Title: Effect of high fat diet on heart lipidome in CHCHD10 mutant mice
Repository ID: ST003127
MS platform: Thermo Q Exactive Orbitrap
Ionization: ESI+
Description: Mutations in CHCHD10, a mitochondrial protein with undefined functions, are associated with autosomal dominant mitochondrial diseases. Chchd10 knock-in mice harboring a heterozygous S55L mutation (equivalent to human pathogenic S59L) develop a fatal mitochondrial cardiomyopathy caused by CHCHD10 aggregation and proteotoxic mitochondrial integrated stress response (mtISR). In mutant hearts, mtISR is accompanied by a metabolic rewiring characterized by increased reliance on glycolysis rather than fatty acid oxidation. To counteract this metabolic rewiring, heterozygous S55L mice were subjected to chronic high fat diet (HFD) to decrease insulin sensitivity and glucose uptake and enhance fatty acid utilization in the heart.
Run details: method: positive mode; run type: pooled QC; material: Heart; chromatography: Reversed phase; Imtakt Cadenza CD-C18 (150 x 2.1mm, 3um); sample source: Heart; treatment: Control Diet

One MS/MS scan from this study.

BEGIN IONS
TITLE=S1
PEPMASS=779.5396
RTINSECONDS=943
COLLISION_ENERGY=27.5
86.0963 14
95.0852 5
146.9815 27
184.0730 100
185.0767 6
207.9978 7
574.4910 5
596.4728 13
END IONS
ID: Best ion formula, uncertain: C42H78NNaO8P+. What was isolated is the M+1 isotope of that ion.
